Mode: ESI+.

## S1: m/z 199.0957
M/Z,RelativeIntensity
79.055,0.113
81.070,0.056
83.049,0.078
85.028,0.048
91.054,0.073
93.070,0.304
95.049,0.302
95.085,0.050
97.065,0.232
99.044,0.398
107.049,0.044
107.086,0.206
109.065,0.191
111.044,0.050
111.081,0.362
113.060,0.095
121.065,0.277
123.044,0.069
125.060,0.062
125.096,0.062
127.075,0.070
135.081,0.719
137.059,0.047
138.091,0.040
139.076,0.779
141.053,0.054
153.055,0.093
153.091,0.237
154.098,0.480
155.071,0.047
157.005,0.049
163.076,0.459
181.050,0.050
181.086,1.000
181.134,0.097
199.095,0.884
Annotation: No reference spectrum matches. No formula scored well. Neutral losses: H2O to 181.086, 2 H2O to 163.076, C2H4O2 to 139.076, CH2O2 + H2O to 135.081. Fragments with one fitting formula: 154.098 C7H12N3O+, 153.091 C9H13O2+, 153.055 C8H9O3+, 135.081 C9H11O+, 127.075 C7H11O2+, 125.096 C8H13O+, 125.060 C7H9O2+, 123.044 C7H7O2+, 121.065 C8H9O+, 113.060 C6H9O2+, 111.081 C7H11O+, 109.065 C7H9O+, 107.086 C8H11+, 99.044 C5H7O2+, 97.065 C6H9O+, 95.085 C7H11+, 95.049 C6H7O+, 93.070 C7H9+, 91.054 C7H7+, 83.049 C5H7O+, 81.070 C6H9+, 79.055 C6H7+. It comes off at 0.6 min.

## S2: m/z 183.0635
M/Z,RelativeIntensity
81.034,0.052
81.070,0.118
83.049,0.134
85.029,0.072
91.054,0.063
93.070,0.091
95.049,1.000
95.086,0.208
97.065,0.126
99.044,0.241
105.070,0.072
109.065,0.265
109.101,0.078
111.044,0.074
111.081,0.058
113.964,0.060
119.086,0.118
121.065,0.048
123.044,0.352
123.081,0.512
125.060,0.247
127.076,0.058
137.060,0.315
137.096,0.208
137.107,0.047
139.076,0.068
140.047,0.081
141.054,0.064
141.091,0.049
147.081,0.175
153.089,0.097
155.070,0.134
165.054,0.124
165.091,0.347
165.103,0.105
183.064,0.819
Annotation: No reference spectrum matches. No formula scored well. Fragments with one fitting formula: 155.070 C8H11O3+, 141.054 C7H9O3+, 127.076 C7H11O2+, 125.060 C7H9O2+, 123.081 C8H11O+, 123.044 C7H7O2+, 111.081 C7H11O+, 111.044 C6H7O2+, 109.065 C7H9O+, 105.070 C8H9+, 99.044 C5H7O2+, 97.065 C6H9O+, 95.086 C7H11+, 95.049 C6H7O+, 93.070 C7H9+, 91.054 C7H7+, 85.029 C4H5O2+, 83.049 C5H7O+, 81.070 C6H9+, 81.034 C5H5O+. It comes off at 0.6 min.

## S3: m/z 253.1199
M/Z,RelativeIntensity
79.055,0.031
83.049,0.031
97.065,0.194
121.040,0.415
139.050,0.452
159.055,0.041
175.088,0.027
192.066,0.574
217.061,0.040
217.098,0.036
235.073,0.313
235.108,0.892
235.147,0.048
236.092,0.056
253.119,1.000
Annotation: Ion C12H17N2O4+, likely [M+H]+ of C12H16N2O4; structure open. This scan alone may not settle the call. It comes off at 0.6 min.
Peak formulas, by exact mass: 97.065: C6H9O+ loss of C6H8N2O3 | 121.040: C6H5N2O+ loss of C6H12O3 | 139.050: C6H7N2O2+ loss of C6H10O2 | 159.055: C9H7N2O+ loss of C3H10O3 | 192.066: C10H10NO3+ loss of C2H7NO | 217.098: C12H13N2O2+ loss of 2 H2O | 235.108: C12H15N2O3+ loss of H2O | 236.092: C12H14NO4+ loss of NH3 | 253.119: C12H17N2O4+ (precursor)

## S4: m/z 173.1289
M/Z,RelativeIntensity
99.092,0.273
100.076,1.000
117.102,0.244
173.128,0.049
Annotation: [M+H]+ of C8H16N2O2; best candidate, uncertain: N-[2-(propanoylamino)ethyl]propanamide, CCC(=O)NCCNC(=O)CC. It comes off at 0.6 min.
Ranked candidates for C8H16N2O2 [M+H]+: N-[2-(propanoylamino)ethyl]propanamide, CCC(=O)NCCNC(=O)CC, p=53% | something else, p=47%
Peak formulas, by exact mass: 99.092: C5H11N2+ loss of C3H6O2 | 100.076: C5H10NO+ loss of C3H7NO | 117.102: C5H13N2O+ loss of C3H4O | 173.128: C8H17N2O2+ (precursor)

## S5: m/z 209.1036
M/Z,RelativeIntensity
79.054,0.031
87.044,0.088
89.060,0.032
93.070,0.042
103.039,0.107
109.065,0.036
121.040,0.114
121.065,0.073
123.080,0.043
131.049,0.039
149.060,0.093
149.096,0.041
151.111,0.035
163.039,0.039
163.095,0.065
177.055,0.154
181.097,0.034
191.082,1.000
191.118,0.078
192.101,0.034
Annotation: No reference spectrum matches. No formula scored well. Fragments with one fitting formula: 103.039 C4H7O3+, 87.044 C4H7O2+. It comes off at 0.6 min.

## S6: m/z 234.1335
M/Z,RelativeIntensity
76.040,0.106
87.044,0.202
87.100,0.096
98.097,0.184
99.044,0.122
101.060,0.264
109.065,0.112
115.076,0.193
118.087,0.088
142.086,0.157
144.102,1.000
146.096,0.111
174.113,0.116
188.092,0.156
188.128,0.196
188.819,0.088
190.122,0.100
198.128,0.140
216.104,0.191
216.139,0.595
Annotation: Ion C10H20NO5+, likely [M+H]+ of C10H19NO5; structure open. This scan alone may not settle the call. It comes off at 0.6 min.
Ranked candidates for C10H19NO5 [M+H]+: Hopantenic acid, CC(C)(CO)C(O)C(=O)NCCCC(=O)O, p=8% | CC(O)C(NC(=O)CCCCCO)C(=O)O (in silico), p=4% | something else, p=88%
Peak formulas, by exact mass: 76.040: C2H6NO2+ loss of C8H14O3 | 87.044: C4H7O2+ loss of C6H13NO3 | 98.097: C6H12N+ loss of C4H8O5 | 99.044: C5H7O2+ loss of C5H13NO3 | 101.060: C5H9O2+ loss of C5H11NO3 | 109.065: C7H9O+ loss of C3H11NO4 | 115.076: C6H11O2+ loss of C4H9NO3 | 118.087: C5H12NO2+ loss of C5H8O3 | 142.086: C7H12NO2+ loss of C3H8O3 | 144.102: C7H14NO2+ loss of C3H6O3 | 174.113: C8H16NO3+ loss of C2H4O2 | 188.092: C8H14NO4+ loss of C2H6O | 188.128: C9H18NO3+ loss of CH2O2

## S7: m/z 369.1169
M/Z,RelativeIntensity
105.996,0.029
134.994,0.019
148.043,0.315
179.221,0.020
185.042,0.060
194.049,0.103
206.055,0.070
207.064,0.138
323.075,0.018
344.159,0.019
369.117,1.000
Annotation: Ion C15H22NaO9+, likely [M+Na]+ of C15H22O9; structure open. It comes off at 0.6 min.

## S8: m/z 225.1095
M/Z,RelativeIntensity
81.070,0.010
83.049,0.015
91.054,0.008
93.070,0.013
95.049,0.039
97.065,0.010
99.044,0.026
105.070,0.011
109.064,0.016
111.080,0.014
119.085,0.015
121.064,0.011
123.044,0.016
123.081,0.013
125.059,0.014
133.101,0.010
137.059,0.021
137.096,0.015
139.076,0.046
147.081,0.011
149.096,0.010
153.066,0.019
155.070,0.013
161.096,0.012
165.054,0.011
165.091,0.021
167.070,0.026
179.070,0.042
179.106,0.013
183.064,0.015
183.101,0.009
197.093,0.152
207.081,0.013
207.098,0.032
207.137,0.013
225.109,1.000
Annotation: Ion formula probably C10H18NaO4+. This scan alone may not settle the call. It comes off at 0.6 min.

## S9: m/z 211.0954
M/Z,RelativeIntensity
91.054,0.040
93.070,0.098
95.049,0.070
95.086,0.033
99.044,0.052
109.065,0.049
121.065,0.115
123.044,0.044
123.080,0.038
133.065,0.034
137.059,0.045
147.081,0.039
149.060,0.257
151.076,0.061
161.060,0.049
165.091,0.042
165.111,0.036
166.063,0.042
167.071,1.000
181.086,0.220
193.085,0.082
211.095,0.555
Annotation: Ion formula probably C9H16NaO4+. The call may need more than this one scan. It comes off at 0.7 min.

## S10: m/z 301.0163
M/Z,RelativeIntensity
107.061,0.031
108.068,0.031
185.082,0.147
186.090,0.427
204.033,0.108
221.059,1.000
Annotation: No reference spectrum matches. Ranked ion formulas (unconfirmed): C10H10ClN4O3S+ (96% of fragment height). Neutral losses: SO3 to 221.059. It comes off at 0.7 min.

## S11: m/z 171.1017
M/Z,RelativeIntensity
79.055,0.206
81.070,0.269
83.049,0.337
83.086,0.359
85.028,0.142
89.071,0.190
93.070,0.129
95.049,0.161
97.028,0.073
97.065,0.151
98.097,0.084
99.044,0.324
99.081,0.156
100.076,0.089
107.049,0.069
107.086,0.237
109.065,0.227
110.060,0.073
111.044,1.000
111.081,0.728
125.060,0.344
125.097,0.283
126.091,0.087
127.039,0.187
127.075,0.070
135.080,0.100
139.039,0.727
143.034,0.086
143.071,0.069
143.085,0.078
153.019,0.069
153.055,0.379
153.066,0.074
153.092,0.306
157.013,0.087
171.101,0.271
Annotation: Ion C9H15O3+, likely [M+H]+ of C9H14O3; structure open. It comes off at 0.7 min.
Peak formulas, by exact mass: 79.055: C6H7+ loss of C3H8O3 | 81.070: C6H9+ loss of C3H6O3 | 83.049: C5H7O+ loss of C4H8O2 | 83.086: C6H11+ loss of C3H4O3 | 85.028: C4H5O2+ loss of C5H10O | 93.070: C7H9+ loss of C2H6O3 | 95.049: C6H7O+ loss of C3H8O2 | 97.028: C5H5O2+ loss of C4H10O | 97.065: C6H9O+ loss of C3H6O2 | 99.044: C5H7O2+ loss of C4H8O | 99.081: C6H11O+ loss of C3H4O2 | 107.049: C7H7O+ loss of C2H8O2 | 107.086: C8H11+ loss of CH2O2 + H2O | 109.065: C7H9O+ loss of C2H6O2 | 111.044: C6H7O2+ loss of C3H8O | 111.081: C7H11O+ loss of C2H4O2 | 125.060: C7H9O2+ loss of C2H6O | 125.097: C8H13O+ loss of CH2O2 | 127.039: C6H7O3+ loss of C3H8 | 127.075: C7H11O2+ loss of C2H4O | 135.080: C9H11O+ loss of 2 H2O | 143.071: C7H11O3+ loss of C2H4 | 153.092: C9H13O2+ loss of H2O | 171.101: C9H15O3+ (precursor)

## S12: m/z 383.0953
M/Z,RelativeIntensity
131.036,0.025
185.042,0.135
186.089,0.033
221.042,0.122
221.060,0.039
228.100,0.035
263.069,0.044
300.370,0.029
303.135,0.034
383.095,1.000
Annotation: [M+Na]+ of C15H20O10; probably COc1cc(C(=O)OC2OC(CO)C(O)C(O)C2O)cc(O)c1OC or a near isomer. It comes off at 0.7 min.
Ranked candidates for C15H20O10 [M+Na]+: Glucosyringic acid, COc1cc(C(=O)O)cc(OC)c1OC1OC(CO)C(O)C(O)C1O, p=14% | Benzoic acid + 1O, 2MeO, O-Hex, COc1cc(C(=O)OC2OC(CO)C(O)C(O)C2O)cc(OC)c1O, p=11% | COc1cc(C(=O)OC2OC(CO)C(O)C(O)C2O)cc(O)c1OC, p=6% | something else, p=69%
Peak formulas, by exact mass: 185.042: C6H10NaO5+ loss of C9H10O5 | 221.042: C9H10NaO5+ loss of C6H10O5 | 228.100: C11H16O5+• | 383.095: C15H20NaO10+ (precursor)

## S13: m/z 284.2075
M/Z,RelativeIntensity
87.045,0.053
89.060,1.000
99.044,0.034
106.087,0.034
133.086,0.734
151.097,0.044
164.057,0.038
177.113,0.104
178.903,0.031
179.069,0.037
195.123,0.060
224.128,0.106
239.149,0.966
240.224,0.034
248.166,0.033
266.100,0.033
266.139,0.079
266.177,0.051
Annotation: [M+NH4]+ of C12H26O6; best candidate, uncertain: 3,6,9,12,15-Pentaoxaheptadecan-1-ol, CCOCCOCCOCCOCCOCCO. It comes off at 0.8 min.
Ranked candidates for C12H26O6 [M+NH4]+: 3,6,9,12,15-Pentaoxaheptadecan-1-ol, CCOCCOCCOCCOCCOCCO, p=53% | something else, p=47%
Peak formulas, by exact mass: 87.045: C4H7O2+ loss of C8H23NO4 | 89.060: C4H9O2+ loss of C8H21NO4 | 133.086: C6H13O3+ loss of C6H17NO3 | 151.097: C6H15O4+ loss of C6H15NO2 | 195.123: C8H19O5+ loss of C4H11NO | 239.149: C10H23O6+ loss of C2H7N

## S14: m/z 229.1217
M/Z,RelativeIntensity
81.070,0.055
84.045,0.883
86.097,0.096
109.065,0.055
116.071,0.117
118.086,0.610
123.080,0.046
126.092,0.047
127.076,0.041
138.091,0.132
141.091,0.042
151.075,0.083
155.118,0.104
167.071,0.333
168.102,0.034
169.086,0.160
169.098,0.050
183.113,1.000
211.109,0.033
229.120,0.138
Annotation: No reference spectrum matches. No formula scored well. Fragments with one fitting formula: 109.065 C7H9O+, 86.097 C5H12N+, 81.070 C6H9+. It comes off at 0.8 min.

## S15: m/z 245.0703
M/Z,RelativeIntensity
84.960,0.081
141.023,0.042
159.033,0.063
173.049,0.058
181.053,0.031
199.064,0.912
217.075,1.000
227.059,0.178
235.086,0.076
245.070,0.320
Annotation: Likely metal adduct ion. It comes off at 0.8 min.

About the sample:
Study organism: Homo sapiens
MS platform: Q Exactive
Run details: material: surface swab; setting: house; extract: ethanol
Title: Homechem LCMS data
